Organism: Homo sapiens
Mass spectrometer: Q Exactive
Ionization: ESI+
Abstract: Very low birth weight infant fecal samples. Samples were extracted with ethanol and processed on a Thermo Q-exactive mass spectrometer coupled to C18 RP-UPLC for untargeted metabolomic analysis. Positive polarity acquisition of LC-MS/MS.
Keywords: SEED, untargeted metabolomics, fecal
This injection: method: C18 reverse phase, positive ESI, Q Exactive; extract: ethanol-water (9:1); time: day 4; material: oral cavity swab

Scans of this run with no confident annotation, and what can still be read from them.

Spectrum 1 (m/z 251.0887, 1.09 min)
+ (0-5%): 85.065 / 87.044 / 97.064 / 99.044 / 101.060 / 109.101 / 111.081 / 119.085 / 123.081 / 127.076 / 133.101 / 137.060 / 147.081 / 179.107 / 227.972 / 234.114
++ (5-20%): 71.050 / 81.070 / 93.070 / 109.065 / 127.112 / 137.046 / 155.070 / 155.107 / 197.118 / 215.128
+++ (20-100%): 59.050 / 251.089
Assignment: Best ion formula, uncertain: C11H16NaO5+. (p = 0.61).
Assigned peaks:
  59.050 = C3H7O+
  71.050 = C4H7O+
  81.070 = C6H9+
  85.065 = C5H9O+
  87.044 = C4H7O2+
  93.070 = C7H9+
  97.064 = C6H9O+
  99.044 = C5H7O2+
  101.060 = C5H9O2+
  109.065 = C7H9O+
  109.101 = C8H13+
  111.081 = C7H11O+
  119.085 = C9H11+
  127.076 = C7H11O2+
  127.112 = C8H15O+
  133.101 = C10H13+
  137.060 = C8H9O2+
  147.081 = C10H11O+
  155.070 = C8H11O3+
  155.107 = C9H15O2+
  251.089 = precursor

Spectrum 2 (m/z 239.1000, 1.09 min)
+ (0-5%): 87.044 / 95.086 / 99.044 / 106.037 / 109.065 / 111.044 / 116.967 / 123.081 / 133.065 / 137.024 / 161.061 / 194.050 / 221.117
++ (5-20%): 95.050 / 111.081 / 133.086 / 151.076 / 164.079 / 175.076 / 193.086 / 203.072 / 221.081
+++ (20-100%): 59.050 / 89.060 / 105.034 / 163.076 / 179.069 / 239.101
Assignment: Fragments with one fitting formula: 111.081 C7H11O+, 111.044 C6H7O2+, 95.050 C6H7O+, 89.060 C4H9O2+, 59.050 C3H7O+. Commonly read as 89.060 (polyethylene glycol unit), though other structures fit. No confident formula. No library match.

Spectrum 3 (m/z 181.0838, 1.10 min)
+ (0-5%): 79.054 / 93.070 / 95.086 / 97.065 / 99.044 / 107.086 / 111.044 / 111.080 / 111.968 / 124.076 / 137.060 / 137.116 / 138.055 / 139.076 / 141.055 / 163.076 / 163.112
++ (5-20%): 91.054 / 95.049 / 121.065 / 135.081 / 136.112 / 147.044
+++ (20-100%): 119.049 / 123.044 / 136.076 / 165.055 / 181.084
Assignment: Best ion formula, uncertain: C8H14NaO3+. This scan alone may not settle the call.

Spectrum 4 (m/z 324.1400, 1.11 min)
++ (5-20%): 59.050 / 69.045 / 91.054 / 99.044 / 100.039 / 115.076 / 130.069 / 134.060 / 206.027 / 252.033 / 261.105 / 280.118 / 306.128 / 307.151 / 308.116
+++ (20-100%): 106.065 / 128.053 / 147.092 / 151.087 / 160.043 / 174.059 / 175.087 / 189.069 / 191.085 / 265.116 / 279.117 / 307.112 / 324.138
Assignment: [M+H]+ of C15H21N3O3S; best candidate, uncertain: CC1(C)SC(CNC(=O)C(N)c2ccccc2)NC1C(=O)O. Likely class: Carboxylic acids and derivatives. (p = 0.68).
Assigned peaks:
  59.050 = C3H7O+
  69.045 = C3H5N2+
  91.054 = C7H7+
  99.044 = C5H7O2+
  100.039 = C4H6NO2+
  106.065 = C7H8N+
  115.076 = C6H11O2+
  128.053 = C6H10NS+
  130.069 = C6H12NS+
  134.060 = C8H8NO+
  147.092 = C9H11N2+
  151.087 = C8H11N2O+
  160.043 = C6H10NO2S+
  174.059 = C7H12NO2S+
  175.087 = C10H11N2O+
  189.069 = C7H13N2O2S+
  191.085 = C7H15N2O2S+
  206.027 = C10H8NO2S+
  261.105 = C14H17N2OS+
  279.117 = C14H19N2O2S+
  306.128 = C15H20N3O2S+
  307.112 = C15H19N2O3S+
  324.138 = precursor
Candidates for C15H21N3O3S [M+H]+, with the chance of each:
  CC1(C)SC(CNC(=O)C(N)c2ccccc2)NC1C(=O)O: 68%
  not listed: 32%

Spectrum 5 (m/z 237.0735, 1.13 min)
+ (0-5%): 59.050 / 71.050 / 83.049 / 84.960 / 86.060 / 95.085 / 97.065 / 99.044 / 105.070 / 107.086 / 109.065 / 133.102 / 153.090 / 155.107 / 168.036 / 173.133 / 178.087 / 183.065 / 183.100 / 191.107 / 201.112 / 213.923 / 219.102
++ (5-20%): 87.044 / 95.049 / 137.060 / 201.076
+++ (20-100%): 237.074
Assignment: Ion C10H14NaO5+, likely [M+Na]+ of C10H14O5; structure open. (p = 0.75).
Assigned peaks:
  59.050 = C3H7O+
  71.050 = C4H7O+
  83.049 = C5H7O+
  87.044 = C4H7O2+
  95.049 = C6H7O+
  95.085 = C7H11+
  97.065 = C6H9O+
  99.044 = C5H7O2+
  105.070 = C8H9+
  107.086 = C8H11+
  109.065 = C7H9O+
  137.060 = C8H9O2+
  153.090 = C9H13O2+
  183.065 = C9H11O4+
  201.076 = C9H13O5+
  237.074 = precursor

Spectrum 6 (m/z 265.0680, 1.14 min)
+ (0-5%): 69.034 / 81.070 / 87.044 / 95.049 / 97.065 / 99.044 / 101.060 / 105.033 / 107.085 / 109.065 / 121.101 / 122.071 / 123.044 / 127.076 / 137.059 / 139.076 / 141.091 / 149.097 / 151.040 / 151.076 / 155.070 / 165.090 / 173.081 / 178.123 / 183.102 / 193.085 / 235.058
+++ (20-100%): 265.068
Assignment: Ion C11H14NaO6+, likely [M+Na]+ of C11H14O6; structure open. This scan alone may not settle the call. (p = 0.73).
Assigned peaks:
  69.034 = C4H5O+
  81.070 = C6H9+
  87.044 = C4H7O2+
  95.049 = C6H7O+
  97.065 = C6H9O+
  99.044 = C5H7O2+
  101.060 = C5H9O2+
  105.033 = C7H5O+
  107.085 = C8H11+
  109.065 = C7H9O+
  123.044 = C7H7O2+
  127.076 = C7H11O2+
  137.059 = C8H9O2+
  139.076 = C8H11O2+
  141.091 = C8H13O2+
  151.040 = C8H7O3+
  151.076 = C9H11O2+
  155.070 = C8H11O3+
  173.081 = C8H13O4+
  235.058 = C10H12NaO5+
  265.068 = precursor

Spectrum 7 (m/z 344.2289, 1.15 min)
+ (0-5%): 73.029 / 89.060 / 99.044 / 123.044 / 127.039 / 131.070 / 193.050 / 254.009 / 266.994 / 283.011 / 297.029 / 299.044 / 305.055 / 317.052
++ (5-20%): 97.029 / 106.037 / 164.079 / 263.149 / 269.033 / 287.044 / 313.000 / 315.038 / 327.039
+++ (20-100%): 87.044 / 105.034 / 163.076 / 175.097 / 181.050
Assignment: [M+NH4]+ of C14H30O8, probably heptaethylene glycol, OCCOCCOCCOCCOCCOCCOCCO. (p = 0.70).
Assigned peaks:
  87.044 = C4H7O2+
  97.029 = C5H5O2+
  105.034 = C7H5O+
  163.076 = C10H11O2+
  175.097 = C8H15O4+
  263.149 = C12H23O6+
Candidates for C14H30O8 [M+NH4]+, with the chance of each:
  heptaethylene glycol, OCCOCCOCCOCCOCCOCCOCCO: 70%
  not listed: 30%

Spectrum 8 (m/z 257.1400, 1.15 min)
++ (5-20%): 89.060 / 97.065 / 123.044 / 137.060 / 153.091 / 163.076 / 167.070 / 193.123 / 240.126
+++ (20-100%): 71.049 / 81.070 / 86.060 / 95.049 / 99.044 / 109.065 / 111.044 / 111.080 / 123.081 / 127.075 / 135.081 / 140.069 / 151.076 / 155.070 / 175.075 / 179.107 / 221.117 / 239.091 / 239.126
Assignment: Fragments with one fitting formula: 135.081 C9H11O+, 109.065 C7H9O+, 99.044 C5H7O2+, 97.065 C6H9O+, 89.060 C4H9O2+, 86.060 C4H8NO+, 81.070 C6H9+, 71.049 C4H7O+. No confident formula. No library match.
